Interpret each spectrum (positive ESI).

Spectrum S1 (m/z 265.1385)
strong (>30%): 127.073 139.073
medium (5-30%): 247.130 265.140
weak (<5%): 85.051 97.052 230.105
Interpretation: Tentatively Nc1nc(N)nc(NCNc2nc(N)nc(N)n2)n1 or a related isomer (C7H12N12, [M+H]+). Elutes at 4.6 min.
Possible structures for C7H12N12 [M+H]+ (probability): Nc1nc(N)nc(NCNc2nc(N)nc(N)n2)n1: 42%; other: 58%

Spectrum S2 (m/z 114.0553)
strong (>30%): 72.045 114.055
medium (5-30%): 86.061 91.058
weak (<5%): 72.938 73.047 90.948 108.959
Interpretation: Ion C5H8NO2+, likely [M+H]+ of C5H7NO2; structure open. Elutes at 4.4 min.
Peak assignments: 114.055 precursor; 86.061 C4H8NO+ (loss of CO); 72.045 C3H6NO+ (loss of C2H2O)

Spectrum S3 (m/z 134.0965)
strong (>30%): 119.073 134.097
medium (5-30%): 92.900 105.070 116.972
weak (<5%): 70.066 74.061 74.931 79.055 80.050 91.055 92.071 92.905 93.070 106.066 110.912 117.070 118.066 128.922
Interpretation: [M+H-H2O]+ of C9H13NO, probably Halostachine, CNCC(O)c1ccccc1. Elutes at 4.4 min.

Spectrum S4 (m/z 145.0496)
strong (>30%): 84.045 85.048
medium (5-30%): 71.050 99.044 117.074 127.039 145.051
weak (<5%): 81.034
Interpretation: The ion is C6H9O4+. Elutes at 4.5 min.

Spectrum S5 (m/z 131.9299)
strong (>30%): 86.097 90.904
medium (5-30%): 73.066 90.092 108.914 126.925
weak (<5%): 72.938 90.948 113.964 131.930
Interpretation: Likely inorganic or metal-containing ion. Elutes at 4.7 min.

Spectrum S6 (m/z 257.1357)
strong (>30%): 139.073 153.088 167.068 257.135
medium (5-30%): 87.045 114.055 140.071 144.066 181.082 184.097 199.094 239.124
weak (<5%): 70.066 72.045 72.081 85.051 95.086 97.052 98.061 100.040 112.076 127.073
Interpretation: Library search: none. No confident formula. Small ions: 87.045 C4H7O2+. Elutes at 4.5 min.

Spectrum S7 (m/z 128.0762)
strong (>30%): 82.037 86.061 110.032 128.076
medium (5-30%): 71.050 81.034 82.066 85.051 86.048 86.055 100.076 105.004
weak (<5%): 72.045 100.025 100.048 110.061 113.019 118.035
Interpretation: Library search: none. No confident formula. Elutes at 4.7 min.

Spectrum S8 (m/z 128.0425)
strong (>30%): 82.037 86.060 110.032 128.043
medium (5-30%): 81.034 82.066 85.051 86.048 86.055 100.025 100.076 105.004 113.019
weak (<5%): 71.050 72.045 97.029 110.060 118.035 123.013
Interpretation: Best ion formula, uncertain: C6H7O3+. The selected precursor is its M+1 isotope peak. Elutes at 4.5 min.

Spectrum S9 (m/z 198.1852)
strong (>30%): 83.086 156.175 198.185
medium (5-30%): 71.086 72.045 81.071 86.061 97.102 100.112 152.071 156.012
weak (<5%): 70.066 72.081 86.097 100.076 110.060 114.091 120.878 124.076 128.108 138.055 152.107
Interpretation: Ion C12H24NO+, likely [M+H]+ of C12H23NO; structure open. Elutes at 4.6 min.
Peak assignments: 198.185 precursor; 156.175 C10H22N+ (loss of C2H2O); 100.112 C6H14N+ (loss of C6H10O); 97.102 C7H13+; 86.061 C4H8NO+; 83.086 C6H11+; 81.071 C6H9+; 72.081 C4H10N+; 72.045 C3H6NO+; 71.086 C5H11+; 70.066 C4H8N+

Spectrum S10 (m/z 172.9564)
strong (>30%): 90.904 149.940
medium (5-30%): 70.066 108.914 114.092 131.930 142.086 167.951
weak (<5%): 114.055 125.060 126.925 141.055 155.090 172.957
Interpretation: Likely inorganic or metal-containing ion. Elutes at 4.7 min.

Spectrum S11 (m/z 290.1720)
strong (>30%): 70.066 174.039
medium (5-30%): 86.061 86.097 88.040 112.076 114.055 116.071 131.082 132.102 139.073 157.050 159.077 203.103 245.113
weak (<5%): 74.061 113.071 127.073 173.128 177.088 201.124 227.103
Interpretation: Best ion formula, uncertain: C12H24N3O5+. A better scan would help confirm this. Elutes at 4.5 min.
Possible structures for C12H23N3O5 [M+H]+ (probability): Ile-Ser-Ala, CCC(C)C(N)C(=O)NC(CO)C(=O)NC(C)C(=O)O: 29%; Leu-Ser-Ala, CC(C)CC(N)C(=O)NC(CO)C(=O)NC(C)C(=O)O: 6%; other: 65%
Peak assignments: 245.113 C10H17N2O5+ (loss of C2H7N); 203.103 C8H15N2O4+ (loss of C4H9NO); 201.124 C9H17N2O3+ (loss of C3H7NO2); 177.088 C6H13N2O4+; 159.077 C6H11N2O3+; 157.050 C7H9O4+; 139.073 C3H11N2O4+; 132.102 C6H14NO2+; 131.082 C5H11N2O2+; 116.071 C5H10NO2+; 114.055 C5H8NO2+; 113.071 C5H9N2O+; 112.076 C6H10NO+; 88.040 C3H6NO2+; 86.097 C5H12N+; 86.061 C4H8NO+; 74.061 C3H8NO+; 70.066 C4H8N+

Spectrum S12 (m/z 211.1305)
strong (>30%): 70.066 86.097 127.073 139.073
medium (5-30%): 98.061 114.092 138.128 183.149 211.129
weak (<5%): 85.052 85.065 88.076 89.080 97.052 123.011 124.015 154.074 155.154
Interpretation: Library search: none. No confident formula. Small ions: 138.128 C9H16N+, 86.097 C5H12N+. Possible markers: 86.097 (leucine or isoleucine immonium). Elutes at 4.5 min.

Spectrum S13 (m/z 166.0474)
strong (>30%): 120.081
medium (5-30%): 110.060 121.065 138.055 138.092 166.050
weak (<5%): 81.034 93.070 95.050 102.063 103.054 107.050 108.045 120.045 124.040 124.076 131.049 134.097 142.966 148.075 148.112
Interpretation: Best ion formula, uncertain: C8H8NO3+. Some main peaks are unassigned, so the spectrum may be mixed. Elutes at 4.5 min.

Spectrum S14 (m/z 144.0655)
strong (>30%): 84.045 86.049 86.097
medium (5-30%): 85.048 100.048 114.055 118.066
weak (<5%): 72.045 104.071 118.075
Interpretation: The ion is C6H10NO3+. Some main peaks are unassigned, so the spectrum may be mixed. Elutes at 4.4 min.

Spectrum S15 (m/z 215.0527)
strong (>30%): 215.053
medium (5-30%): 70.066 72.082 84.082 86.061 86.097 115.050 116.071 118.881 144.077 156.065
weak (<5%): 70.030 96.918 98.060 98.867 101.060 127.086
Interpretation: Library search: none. No confident formula. Small ions: 144.077 C5H10N3O2+, 101.060 C5H9O2+. Elutes at 4.4 min.

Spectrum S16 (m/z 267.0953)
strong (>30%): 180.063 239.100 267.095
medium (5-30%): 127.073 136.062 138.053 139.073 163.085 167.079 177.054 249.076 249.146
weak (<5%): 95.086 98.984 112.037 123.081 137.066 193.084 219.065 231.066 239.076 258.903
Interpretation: Best ion formula, uncertain: C10H16N2NaO5+. Another ion of the same compound would help confirm this. Elutes at 4.6 min.
Peak assignments: 267.095 precursor; 239.100 C9H16N2NaO4+ (loss of CO); 180.063 C7H11NNaO3+ (loss of C3H5NO2); 177.054 C10H9O3+ (loss of H7N2NaO2); 167.079 C6H12N2NaO2+; 163.085 C7H12N2NaO+; 139.073 C6H12NaO2+; 138.053 C5H9NNaO2+; 127.073 C5H12NaO2+; 123.081 C8H11O+

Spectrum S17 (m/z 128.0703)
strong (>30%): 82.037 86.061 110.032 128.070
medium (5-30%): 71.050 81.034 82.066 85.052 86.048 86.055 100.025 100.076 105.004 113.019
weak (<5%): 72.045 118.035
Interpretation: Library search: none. No confident formula. Neutral losses: CO to 100.076, C2H2O to 86.061. Small ions: 100.076 C5H10NO+, 86.061 C4H8NO+, 82.066 C5H8N+, 81.034 C5H5O+, 71.050 C4H7O+. Elutes at 4.6 min.

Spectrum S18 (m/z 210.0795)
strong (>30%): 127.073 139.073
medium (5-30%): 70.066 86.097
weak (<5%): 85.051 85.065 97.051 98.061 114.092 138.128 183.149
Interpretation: Best ion formula, uncertain: C7H16NO4S+. A better scan would help confirm this. Some main peaks are unassigned, so the spectrum may be mixed. Elutes at 4.7 min.

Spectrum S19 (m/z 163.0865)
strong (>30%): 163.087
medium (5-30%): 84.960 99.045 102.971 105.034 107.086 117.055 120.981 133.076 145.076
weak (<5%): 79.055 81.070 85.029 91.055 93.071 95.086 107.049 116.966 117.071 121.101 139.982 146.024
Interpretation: Best ion formula, uncertain: C9H11N2O+. A better scan would help confirm this. Elutes at 4.6 min.

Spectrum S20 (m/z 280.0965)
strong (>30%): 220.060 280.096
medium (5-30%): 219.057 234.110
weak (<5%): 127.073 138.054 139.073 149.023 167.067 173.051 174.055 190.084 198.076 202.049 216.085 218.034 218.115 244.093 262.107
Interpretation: Reads as calcium adduct ion (CaC11H18N3O3+). Elutes at 4.4 min.

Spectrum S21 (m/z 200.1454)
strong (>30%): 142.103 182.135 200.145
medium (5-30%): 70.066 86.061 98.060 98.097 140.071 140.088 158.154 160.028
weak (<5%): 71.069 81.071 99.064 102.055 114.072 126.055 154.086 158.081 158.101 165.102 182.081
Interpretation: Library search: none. No confident formula. Neutral losses: H2O to 182.135. Small ions: 98.097 C6H12N+, 70.066 C4H8N+. Elutes at 4.4 min.

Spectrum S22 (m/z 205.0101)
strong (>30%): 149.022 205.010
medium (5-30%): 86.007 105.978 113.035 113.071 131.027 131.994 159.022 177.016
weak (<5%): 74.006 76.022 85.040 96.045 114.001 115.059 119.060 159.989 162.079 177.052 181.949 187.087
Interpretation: Best ion formula, uncertain: C6H9N2O2S2+. Elutes at 4.6 min.
Peak assignments: 205.010 precursor; 177.016 C5H9N2OS2+ (loss of CO); 159.989 C5H6NOS2+ (loss of CH3NO); 159.022 C5H7N2O2S+ (loss of CH2S); 131.994 C4H6NS2+ (loss of C2H3NO2); 131.027 C4H7N2OS+ (loss of C2H2OS); 114.001 C4H4NOS+ (loss of C2H5NOS); 113.071 C5H9N2O+ (loss of COS2); 113.035 C4H5N2O2+ (loss of C2H4S2); 105.978 C2H4NS2+ (loss of C4H5NO2); 96.045 C5H6NO+; 86.007 C3H4NS+; 85.040 C3H5N2O+; 76.022 C2H6NS+; 74.006 C2H4NS+

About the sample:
Source given for the study: Streptomyces
MS platform: Q Exactive
Run details: extract: methanol
Title: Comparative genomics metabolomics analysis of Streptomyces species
